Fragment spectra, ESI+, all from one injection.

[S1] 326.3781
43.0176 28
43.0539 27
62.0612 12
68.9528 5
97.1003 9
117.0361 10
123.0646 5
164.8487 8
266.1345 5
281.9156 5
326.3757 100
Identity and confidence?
Best ion formula, uncertain: C22H48N+. A better scan would help confirm this. RT 3.1 min.

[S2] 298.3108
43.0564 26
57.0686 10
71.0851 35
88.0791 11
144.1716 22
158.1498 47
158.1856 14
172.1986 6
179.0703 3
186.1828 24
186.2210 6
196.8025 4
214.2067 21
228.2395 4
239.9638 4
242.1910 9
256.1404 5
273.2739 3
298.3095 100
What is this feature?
Ion C19H40NO+, likely [M+H]+ of C19H39NO; structure open. Much of the strong signal is not assigned to this ion. RT 3.2 min.

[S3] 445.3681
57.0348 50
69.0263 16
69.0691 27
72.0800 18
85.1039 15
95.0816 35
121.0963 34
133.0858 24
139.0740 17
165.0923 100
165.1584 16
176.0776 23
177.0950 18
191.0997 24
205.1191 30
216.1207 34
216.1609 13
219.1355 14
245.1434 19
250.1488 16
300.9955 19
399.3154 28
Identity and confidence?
Best ion formula, uncertain: C29H49O3+. Much of the strong signal is not assigned to this ion. RT 3.2 min.

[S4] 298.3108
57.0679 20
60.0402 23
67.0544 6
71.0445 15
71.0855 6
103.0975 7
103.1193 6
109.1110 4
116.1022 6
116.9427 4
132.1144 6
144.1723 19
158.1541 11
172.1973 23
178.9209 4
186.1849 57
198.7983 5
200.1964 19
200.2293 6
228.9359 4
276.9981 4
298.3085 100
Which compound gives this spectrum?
The ion is C19H40NO+. RT 3.3 min.

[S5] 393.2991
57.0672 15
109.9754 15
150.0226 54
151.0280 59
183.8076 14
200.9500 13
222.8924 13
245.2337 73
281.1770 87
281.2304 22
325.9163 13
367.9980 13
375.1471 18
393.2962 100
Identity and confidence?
Best ion formula, uncertain: C22H42NaO4+. Much of the strong signal is not assigned to this ion. RT 3.4 min.

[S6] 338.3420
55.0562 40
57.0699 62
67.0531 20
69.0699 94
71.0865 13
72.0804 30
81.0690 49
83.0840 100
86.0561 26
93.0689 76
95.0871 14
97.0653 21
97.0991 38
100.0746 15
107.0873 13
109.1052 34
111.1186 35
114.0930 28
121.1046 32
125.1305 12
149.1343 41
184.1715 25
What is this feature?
The ion is C22H44NO+. A better scan would help confirm this. Much of the strong signal is not assigned to this ion. RT 3.7 min.

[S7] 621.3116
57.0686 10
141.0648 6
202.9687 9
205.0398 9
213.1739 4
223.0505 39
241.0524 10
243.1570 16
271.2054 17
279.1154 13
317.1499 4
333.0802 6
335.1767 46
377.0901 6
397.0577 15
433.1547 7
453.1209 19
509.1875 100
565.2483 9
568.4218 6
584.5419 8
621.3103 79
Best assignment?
Best ion formula, uncertain: C33H51O7P2+. Confidence 0.55. RT 3.8 min.
Chance of each structure for C33H50O7P2 [M+H]+: CC(C)(C)c1ccc(OP2OCC3(CO2)COP(=O)(Oc2ccc(C(C)(C)C)cc2C(C)(C)C)OC3)c(C(C)(C)C)c1: 7%; CC(C)(C)c1ccc(OP2OCC3(CO2)COP(Oc2c(O)cc(C(C)(C)C)cc2C(C)(C)C)OC3)c(C(C)(C)C)c1 (in silico): 5%; something else: 88%
Annotated peaks: 621.3103 C33H51O7P2+ (precursor); 565.2483 C29H43O7P2+; 509.1875 C25H35O7P2+; 453.1209 C21H27O7P2+; 433.1547 C19H31O7P2+; 397.0577 C17H19O7P2+; 377.0901 C15H23O7P2+; 271.2054 C19H27O+; 243.1570 C13H23O4+

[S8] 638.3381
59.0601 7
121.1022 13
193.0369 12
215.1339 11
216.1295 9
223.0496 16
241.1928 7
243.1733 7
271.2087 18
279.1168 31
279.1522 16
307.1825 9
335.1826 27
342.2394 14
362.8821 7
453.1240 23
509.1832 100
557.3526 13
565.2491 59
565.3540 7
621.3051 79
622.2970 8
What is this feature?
Best ion formula, uncertain: C33H54NO7P2+. Confidence 0.59. RT 3.8 min.
Chance of each structure for C33H50O7P2 [M+NH4]+: CC(C)(C)c1ccc(OP2OCC3(CO2)COP(=O)(Oc2ccc(C(C)(C)C)cc2C(C)(C)C)OC3)c(C(C)(C)C)c1: 39%; something else: 61%
Annotated peaks: 621.3051 C33H51O7P2+; 565.2491 C29H43O7P2+; 509.1832 C25H35O7P2+; 453.1240 C21H27O7P2+; 279.1168 C22H15+; 243.1733 C17H23O+; 223.0496 C4H17O6P2+; 193.0369 C9H7NO4+•

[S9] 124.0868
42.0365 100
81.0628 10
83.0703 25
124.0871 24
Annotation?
Best ion formula, uncertain: C6H10N3+. Much of the strong signal is not assigned to this ion. RT 3.9 min.

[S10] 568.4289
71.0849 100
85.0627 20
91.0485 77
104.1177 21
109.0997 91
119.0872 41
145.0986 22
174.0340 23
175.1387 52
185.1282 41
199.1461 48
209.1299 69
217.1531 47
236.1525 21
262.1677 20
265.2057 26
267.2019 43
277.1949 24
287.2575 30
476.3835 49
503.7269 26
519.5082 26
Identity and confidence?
By mass alone: 104.1177 C4H14N3+, 71.0849 C5H11+. RT 3.9 min.

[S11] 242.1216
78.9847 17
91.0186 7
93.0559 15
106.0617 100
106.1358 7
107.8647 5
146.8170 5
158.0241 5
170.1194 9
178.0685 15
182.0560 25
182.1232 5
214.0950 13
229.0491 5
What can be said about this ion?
Best ion formula, uncertain: C12H20NO2S+. A better scan would help confirm this. Much of the strong signal is not assigned to this ion. RT 4.2 min.

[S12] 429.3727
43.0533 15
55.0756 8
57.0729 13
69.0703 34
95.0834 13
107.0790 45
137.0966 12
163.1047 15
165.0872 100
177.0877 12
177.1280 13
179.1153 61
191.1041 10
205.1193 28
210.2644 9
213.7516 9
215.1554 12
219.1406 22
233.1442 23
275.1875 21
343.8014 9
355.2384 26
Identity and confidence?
Best ion formula, uncertain: C29H49O2+. Much of the strong signal is not assigned to this ion. RT 4.5 min.

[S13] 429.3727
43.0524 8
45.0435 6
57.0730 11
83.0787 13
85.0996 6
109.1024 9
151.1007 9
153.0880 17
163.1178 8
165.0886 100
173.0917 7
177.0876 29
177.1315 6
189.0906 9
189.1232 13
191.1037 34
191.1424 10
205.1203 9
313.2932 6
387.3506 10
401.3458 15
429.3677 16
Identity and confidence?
The ion is C29H49O2+. Much of the strong signal is not assigned to this ion. RT 4.6 min.

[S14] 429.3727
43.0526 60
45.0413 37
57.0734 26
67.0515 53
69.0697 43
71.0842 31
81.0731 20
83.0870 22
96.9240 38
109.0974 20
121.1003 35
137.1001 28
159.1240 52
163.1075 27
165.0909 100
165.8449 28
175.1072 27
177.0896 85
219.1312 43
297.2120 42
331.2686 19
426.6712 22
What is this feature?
Best ion formula, uncertain: C29H49O2+. Much of the strong signal is not assigned to this ion. RT 4.8 min.

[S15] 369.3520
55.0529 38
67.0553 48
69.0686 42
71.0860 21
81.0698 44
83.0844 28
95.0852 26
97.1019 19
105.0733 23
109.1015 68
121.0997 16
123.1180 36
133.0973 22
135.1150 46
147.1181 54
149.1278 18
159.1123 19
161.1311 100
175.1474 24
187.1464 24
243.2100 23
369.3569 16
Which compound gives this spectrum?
[M+H-2H2O]+ of C27H48O2; a weak lead is 5-beta-cholestan-3-beta,6-beta-diol, CC(C)CCCC(C)C1CCC2C3CC(O)C4CC(O)CCC4(C)C3CCC12C or something close to it. RT 4.9 min.

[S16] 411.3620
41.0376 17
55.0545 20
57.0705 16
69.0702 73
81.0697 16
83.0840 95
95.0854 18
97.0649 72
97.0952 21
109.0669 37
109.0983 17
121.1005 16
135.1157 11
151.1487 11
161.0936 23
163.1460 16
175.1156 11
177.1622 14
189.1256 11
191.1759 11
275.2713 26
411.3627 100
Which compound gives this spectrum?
Best ion formula, uncertain: C29H47O+. Confidence 0.55. RT 5.0 min.
Chance of each structure for C29H46O [M+H]+: Stigmasta-4,22-dien-3-one, CCC(C=CC(C)C1CCC2C3CCC4=CC(=O)CCC4(C)C3CCC12C)C(C)C: 22%; CCC(C=CC(C)C1CCC2C3CC(=O)C4=CCCCC4(C)C3CCC12C)C(C)C: 4%; something else: 74%
Annotated peaks: 411.3627 C29H47O+ (precursor); 275.2713 C20H35+; 151.1487 C11H19+; 135.1157 C10H15+; 121.1005 C9H13+; 97.0649 C6H9O+; 95.0854 C7H11+; 81.0697 C6H9+; 69.0702 C5H9+; 57.0705 C4H9+; 55.0545 C4H7+; 41.0376 C3H5+

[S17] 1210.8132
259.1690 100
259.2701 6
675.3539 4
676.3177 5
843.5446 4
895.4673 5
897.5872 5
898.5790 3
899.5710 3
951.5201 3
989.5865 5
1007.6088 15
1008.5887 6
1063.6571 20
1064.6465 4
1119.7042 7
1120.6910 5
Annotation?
Best ion formula, uncertain: C61H109N11NaO12+. Confidence 0.56. RT 5.0 min.
Chance of each structure for C61H109N11O12 [M+Na]+: Cyclosporin B, CC=CCC(C)C(O)C1C(=O)NC(C)C(=O)N(C)CC(=O)N(C)C(CC(C)C)C(=O)NC(C(C)C)C(=O)N(C)C(CC(C)C)C(=O)NC(C)C(=O)NC(C)C(=O)N(C)C(CC(C)C)C(=O)N(C)C(CC(C)C)C(=O)N(C)C(C(C)C)C(=O)N1C: 10%; Cyclosporin E, CC=CCC(C)C(O)C1C(=O)NC(CC)C(=O)N(C)CC(=O)N(C)C(CC(C)C)C(=O)NC(C(C)C)C(=O)N(C)C(CC(C)C)C(=O)NC(C)C(=O)NC(C)C(=O)N(C)C(CC(C)C)C(=O)N(C)C(CC(C)C)C(=O)NC(C(C)C)C(=O)N1C: 6%; cyclosporin A metabolite M21, CC=CCC(C)C(O)C1C(=O)NC(CC)C(=O)N(C)CC(=O)NC(CC(C)C)C(=O)NC(C(C)C)C(=O)N(C)C(CC(C)C)C(=O)NC(C)C(=O)NC(C)C(=O)N(C)C(CC(C)C)C(=O)N(C)C(CC(C)C)C(=O)N(C)C(C(C)C)C(=O)N1C: 4%; something else: 80%
Annotated peaks: 1063.6571 C56H92N6NaO12+; 1007.6088 C51H84N8NaO11+; 259.1690 C17H23O2+

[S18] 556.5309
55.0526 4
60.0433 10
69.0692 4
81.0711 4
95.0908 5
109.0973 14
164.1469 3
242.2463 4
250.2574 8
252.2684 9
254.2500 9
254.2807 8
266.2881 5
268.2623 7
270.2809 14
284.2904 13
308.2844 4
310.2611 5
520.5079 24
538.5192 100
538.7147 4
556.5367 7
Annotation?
Probably Cer 34:0;O3, C34H69NO4, as [M+H]+. Confidence 0.74. RT 5.2 min.
Annotated peaks: 538.5192 C34H68NO3+; 520.5079 C34H66NO2+; 268.2623 C17H34NO+; 252.2684 C17H34N+; 60.0433 C2H6NO+

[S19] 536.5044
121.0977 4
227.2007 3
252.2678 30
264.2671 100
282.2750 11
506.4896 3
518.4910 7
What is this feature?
A weak lead: Cer 34:2;O2, C34H65NO3, [M+H]+. Confidence 0.64. RT 5.4 min.
Annotated peaks: 518.4910 C34H64NO2+; 264.2671 C18H34N+; 252.2678 C17H34N+

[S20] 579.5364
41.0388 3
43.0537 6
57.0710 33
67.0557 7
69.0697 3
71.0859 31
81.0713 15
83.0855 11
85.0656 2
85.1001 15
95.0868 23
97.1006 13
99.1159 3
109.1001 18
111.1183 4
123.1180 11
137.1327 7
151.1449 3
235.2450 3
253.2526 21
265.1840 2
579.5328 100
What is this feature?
The ion is C37H71O4+. Class: Glycerolipids. Confidence 1.00. RT 5.6 min.
Annotated peaks: 579.5328 C37H71O4+ (precursor); 253.2526 C17H33O+; 137.1327 C10H17+; 109.1001 C8H13+; 99.1159 C7H15+; 97.1006 C7H13+; 85.1001 C6H13+; 85.0656 C5H9O+; 83.0855 C6H11+; 71.0859 C5H11+; 69.0697 C5H9+; 43.0537 C3H7+; 41.0388 C3H5+

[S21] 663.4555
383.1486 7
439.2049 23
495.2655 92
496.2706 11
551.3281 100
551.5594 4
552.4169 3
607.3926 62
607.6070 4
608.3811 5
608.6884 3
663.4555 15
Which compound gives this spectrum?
[M+H]+ of C42H63O4P, probably Tris(2,4-di-tert-butylphenyl)phosphate, CC(C)(C)c1ccc(OP(=O)(Oc2ccc(C(C)(C)C)cc2C(C)(C)C)Oc2ccc(C(C)(C)C)cc2C(C)(C)C)c(C(C)(C)C)c1. Class: Organic phosphoric acids and derivatives. Confidence 0.79. RT 6.1 min.
Chance of each structure for C42H63O4P [M+H]+: Tris(2,4-di-tert-butylphenyl)phosphate, CC(C)(C)c1ccc(OP(=O)(Oc2ccc(C(C)(C)C)cc2C(C)(C)C)Oc2ccc(C(C)(C)C)cc2C(C)(C)C)c(C(C)(C)C)c1: 79%; something else: 21%
Annotated peaks: 663.4555 C42H64O4P+ (precursor); 607.3926 C38H56O4P+; 551.3281 C34H48O4P+; 495.2655 C30H40O4P+; 439.2049 C26H32O4P+

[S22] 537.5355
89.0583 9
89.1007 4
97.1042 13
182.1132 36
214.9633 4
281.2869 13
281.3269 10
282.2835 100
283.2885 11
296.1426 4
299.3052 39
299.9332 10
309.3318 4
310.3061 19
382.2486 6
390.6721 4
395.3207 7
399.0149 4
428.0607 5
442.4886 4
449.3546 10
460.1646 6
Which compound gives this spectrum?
Ion C34H69N2O2+, likely [M+H]+ of C34H68N2O2; structure open. Much of the strong signal is not assigned to this ion. RT 6.2 min.

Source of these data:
Sample origin: Canis lupus familiaris
Material: colon contents (pooled)
Method: LC-QTOF CSH column, positive mode, MS/MS
Study: Metabolomics Workbench ST000328 - GNPS - Primary metabolites at different points along dog gastrointestinal tract (CSH chromatography)
